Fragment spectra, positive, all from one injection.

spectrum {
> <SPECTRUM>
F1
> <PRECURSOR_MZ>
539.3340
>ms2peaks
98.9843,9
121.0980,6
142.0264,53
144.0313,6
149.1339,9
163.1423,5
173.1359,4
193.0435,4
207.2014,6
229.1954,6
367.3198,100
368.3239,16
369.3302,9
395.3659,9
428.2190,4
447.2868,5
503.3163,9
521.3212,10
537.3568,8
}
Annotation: Likely the lipid LPG 20:1 (C26H51O9P, [M+H]+). Eluted at 562 s.
Peak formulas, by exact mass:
- m/z 98.9843 H4O4P+
- m/z 142.0264 C6H6O4+•
- m/z 229.1954 C17H25+
- m/z 367.3198 C23H43O3+ (C3H9O6P lost)
- m/z 447.2868 C23H44O6P+ (C3H8O3 lost)
- m/z 521.3212 C26H50O8P+ (H2O lost)

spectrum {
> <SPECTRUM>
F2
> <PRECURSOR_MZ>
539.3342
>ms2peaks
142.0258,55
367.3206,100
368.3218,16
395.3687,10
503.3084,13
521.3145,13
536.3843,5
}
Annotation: Likely the lipid LPG 20:1 (C26H51O9P, [M+H]+). Eluted at 563 s.
Peak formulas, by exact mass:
- m/z 142.0258 C6H6O4+•
- m/z 367.3206 C23H43O3+ (C3H9O6P lost)

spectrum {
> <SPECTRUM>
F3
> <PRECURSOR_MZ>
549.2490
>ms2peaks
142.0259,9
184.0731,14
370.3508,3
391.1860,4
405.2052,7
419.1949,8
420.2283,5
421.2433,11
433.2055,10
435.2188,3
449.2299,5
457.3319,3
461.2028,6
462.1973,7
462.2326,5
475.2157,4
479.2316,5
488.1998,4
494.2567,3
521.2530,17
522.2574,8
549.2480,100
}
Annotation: Mass differences fit CO to 521.2530. Eluted at 563 s.

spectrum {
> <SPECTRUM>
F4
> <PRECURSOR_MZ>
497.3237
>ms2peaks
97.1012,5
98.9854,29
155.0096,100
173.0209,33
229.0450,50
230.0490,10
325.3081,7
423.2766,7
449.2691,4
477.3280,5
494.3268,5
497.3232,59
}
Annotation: Likely the lipid LPG O-18:1 (C24H49O8P, [M+H]+). Eluted at 569 s.
Peak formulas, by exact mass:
- m/z 97.1012 C7H13+
- m/z 155.0096 C3H8O5P+
- m/z 173.0209 C3H10O6P+
- m/z 497.3232 C24H50O8P+ (precursor)

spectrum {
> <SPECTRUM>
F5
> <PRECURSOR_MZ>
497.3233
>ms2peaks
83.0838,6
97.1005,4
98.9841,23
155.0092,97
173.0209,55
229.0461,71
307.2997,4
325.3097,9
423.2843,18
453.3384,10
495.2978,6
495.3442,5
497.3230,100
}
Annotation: Likely the lipid LPG O-18:1 (C24H49O8P, [M+H]+). Eluted at 569 s.
Peak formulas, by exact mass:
- m/z 97.1005 C7H13+
- m/z 98.9841 H4O4P+
- m/z 155.0092 C3H8O5P+
- m/z 173.0209 C3H10O6P+
- m/z 229.0461 C6H14O7P+
- m/z 307.2997 C21H39O+ (C3H11O7P lost)
- m/z 325.3097 C21H41O2+ (C3H9O6P lost)
- m/z 497.3230 C24H50O8P+ (precursor)

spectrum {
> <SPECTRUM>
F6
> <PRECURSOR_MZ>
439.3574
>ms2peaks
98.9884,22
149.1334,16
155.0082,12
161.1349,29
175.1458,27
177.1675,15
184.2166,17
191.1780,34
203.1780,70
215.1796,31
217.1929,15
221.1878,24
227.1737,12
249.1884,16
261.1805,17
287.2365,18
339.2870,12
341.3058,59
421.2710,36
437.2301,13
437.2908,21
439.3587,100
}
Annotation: Best ion formula, uncertain: C30H47O2+. Much of the strong signal is not assigned to this ion. Eluted at 569 s.

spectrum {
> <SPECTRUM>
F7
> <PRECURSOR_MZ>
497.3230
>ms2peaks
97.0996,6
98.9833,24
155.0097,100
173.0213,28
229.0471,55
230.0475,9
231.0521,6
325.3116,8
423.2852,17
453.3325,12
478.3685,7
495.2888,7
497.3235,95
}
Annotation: Likely the lipid LPG O-18:1 (C24H49O8P, [M+H]+). Eluted at 570 s.
Peak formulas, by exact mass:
- m/z 98.9833 H4O4P+
- m/z 155.0097 C3H8O5P+
- m/z 173.0213 C3H10O6P+
- m/z 229.0471 C6H14O7P+
- m/z 423.2852 C21H44O6P+ (C3H6O2 lost)
- m/z 453.3325 C23H50O6P+ (CO2 lost)
- m/z 497.3235 C24H50O8P+ (precursor)

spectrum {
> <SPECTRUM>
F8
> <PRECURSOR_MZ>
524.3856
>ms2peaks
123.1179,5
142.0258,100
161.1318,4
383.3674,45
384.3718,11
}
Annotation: Likely formula C30H54NO4P ([M+H]+, ion C30H55NO4P+). Likely class: Steroids and steroid derivatives. Eluted at 570 s.
Peak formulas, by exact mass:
- m/z 142.0258 C2H9NO4P+
- m/z 161.1318 C12H17+
- m/z 383.3674 C28H47+ (C2H8NO4P lost)
Chance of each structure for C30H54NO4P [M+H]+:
- CC(C)C(C)CCC(C)C1CCC2C3CC=C4CC(OP(=O)(O)OCCN)CCC4(C)C3CCC12C (in silico), p=9%
- CC(C)CCCCC(C)C1CCC2C3CC=C4CC(OP(=O)(O)OCCN)CCC4(C)C3CCC12C (in silico), p=4%
- none of these, p=87%

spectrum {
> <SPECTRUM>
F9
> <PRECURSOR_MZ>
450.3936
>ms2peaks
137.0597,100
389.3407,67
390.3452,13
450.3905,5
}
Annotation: Tentative formulas, best first: C28H52NO3+, score 0.82. Top candidate: [M+H]+ of C28H51NO3. Under C28H52NO3+: peaks explained: 389.3407 C26H45O2+, 137.0597 C8H9O2+. Eluted at 571 s.

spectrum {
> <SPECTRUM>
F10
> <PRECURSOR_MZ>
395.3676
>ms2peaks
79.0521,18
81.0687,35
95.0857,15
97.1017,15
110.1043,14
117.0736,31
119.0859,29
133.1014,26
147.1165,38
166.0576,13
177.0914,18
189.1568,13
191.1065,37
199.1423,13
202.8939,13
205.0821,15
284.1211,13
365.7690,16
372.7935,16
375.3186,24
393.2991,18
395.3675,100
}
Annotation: By mass alone: 147.1165 C11H15+, 133.1014 C10H13+, 119.0859 C9H11+, 95.0857 C7H11+. Eluted at 572 s.

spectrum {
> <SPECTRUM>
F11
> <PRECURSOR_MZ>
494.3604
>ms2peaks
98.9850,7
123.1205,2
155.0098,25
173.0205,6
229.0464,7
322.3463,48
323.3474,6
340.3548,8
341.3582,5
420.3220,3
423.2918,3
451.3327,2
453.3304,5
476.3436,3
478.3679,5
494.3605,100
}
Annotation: [M+H]+ of LPE O-20:1, C25H52NO6P. A better scan would help confirm this. Eluted at 573 s.
Peak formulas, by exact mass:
- m/z 155.0098 C3H8O5P+
- m/z 173.0205 C3H10O6P+
- m/z 322.3463 C22H44N+ (C3H9O6P lost)
- m/z 420.3220 C22H47NO4P+ (C3H6O2 lost)
- m/z 494.3605 C25H53NO6P+ (precursor)

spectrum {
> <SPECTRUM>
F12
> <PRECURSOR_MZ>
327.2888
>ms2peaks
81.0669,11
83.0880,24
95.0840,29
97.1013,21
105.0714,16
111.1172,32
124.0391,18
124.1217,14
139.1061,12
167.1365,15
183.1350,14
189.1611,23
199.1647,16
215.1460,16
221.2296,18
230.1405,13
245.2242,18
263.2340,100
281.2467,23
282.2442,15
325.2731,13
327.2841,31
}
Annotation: Ion formula C20H39O3+; adduct and structure open. Much of the strong signal is not assigned to this ion. Eluted at 575 s.

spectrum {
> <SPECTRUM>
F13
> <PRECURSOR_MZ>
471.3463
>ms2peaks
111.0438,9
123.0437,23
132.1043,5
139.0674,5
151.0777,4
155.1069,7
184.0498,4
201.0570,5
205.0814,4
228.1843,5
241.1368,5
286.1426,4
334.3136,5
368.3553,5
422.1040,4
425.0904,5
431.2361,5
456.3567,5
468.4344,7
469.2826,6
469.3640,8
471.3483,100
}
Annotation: Ion formula C30H47O4+; adduct and structure open. Eluted at 575 s.

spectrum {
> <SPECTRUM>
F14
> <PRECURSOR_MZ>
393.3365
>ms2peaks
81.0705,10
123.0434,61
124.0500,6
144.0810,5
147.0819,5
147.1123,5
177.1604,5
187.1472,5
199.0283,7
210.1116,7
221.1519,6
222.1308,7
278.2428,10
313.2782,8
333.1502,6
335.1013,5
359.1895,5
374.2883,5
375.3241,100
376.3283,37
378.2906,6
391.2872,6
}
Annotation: By mass alone: 147.1123 C6H15N2O2+, 144.0810 C10H10N+, 124.0500 C5H6N3O+, 123.0434 C7H7O2+. Eluted at 575 s.

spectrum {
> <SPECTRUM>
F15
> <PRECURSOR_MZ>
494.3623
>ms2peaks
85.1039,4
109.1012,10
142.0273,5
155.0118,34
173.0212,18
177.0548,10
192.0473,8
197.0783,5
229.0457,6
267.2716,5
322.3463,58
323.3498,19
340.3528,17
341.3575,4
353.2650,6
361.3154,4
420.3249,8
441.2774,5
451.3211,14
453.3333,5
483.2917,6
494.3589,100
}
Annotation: Ion formula C25H53NO6P+; adduct and structure open. A better scan would help confirm this. Eluted at 576 s.

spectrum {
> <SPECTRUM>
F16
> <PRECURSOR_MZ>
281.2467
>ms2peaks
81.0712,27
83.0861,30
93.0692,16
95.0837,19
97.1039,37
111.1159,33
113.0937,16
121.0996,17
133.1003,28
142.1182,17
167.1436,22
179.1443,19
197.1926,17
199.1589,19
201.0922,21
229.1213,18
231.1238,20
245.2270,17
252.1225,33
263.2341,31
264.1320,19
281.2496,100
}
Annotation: By mass alone: 93.0692 C7H9+. Eluted at 576 s.

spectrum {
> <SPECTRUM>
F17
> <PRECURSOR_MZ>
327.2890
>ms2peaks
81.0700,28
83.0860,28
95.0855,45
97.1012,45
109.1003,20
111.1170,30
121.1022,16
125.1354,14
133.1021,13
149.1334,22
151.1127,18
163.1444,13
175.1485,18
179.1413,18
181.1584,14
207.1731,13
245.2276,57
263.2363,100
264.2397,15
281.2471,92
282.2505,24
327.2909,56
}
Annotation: Mass differences fit C2H6O to 281.2471. By mass alone: 111.1170 C8H15+, 97.1012 C7H13+, 95.0855 C7H11+, 81.0700 C6H9+. Eluted at 576 s.

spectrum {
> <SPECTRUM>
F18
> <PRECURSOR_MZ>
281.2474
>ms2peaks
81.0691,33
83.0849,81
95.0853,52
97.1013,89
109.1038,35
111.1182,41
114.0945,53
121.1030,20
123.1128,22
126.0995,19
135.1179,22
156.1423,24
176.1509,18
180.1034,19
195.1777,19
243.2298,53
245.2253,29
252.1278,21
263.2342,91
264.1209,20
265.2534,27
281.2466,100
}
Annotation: Ion formula C18H33O2+; adduct and structure open. Eluted at 577 s.

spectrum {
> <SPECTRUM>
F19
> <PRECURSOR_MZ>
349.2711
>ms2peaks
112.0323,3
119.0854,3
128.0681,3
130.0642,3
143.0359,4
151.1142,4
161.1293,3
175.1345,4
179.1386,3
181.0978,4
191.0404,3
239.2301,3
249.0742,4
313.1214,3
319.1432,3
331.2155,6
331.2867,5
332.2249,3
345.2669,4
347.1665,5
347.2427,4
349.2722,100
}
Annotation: Ion formula C20H38NaO3+; adduct and structure open. This ion alone may not settle the call. Eluted at 578 s.

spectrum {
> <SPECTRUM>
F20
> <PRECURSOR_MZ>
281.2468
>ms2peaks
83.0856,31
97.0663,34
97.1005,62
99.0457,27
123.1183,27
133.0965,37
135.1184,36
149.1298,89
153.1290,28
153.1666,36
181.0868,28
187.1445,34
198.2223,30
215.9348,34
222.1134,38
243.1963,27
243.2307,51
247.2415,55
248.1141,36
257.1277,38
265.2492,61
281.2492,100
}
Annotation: By mass alone: 97.1005 C7H13+, 83.0856 C6H11+. Eluted at 578 s.

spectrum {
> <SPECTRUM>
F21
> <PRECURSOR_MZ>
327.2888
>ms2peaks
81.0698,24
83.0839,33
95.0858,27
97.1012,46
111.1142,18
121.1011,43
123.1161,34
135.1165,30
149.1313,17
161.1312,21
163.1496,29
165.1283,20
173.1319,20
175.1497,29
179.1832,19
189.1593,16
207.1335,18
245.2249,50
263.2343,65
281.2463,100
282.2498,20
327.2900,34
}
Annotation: Ion formula C20H39O3+; adduct and structure open. Eluted at 579 s.

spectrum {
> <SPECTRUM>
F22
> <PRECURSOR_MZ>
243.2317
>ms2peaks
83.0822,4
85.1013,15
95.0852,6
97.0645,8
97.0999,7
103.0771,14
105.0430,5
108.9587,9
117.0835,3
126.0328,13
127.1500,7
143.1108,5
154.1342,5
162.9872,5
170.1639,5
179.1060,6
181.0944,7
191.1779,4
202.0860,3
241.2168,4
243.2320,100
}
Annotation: Likely formula C15H30O2 ([M+H]+, ion C15H31O2+). Eluted at 579 s.

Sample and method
Organism: Mus musculus
MS platform: Bruker impact HD (Q-TOF)
Time: embryonic day 15.5
Project: Maternal and fetal metabolites during MIA (mosue) E15.5
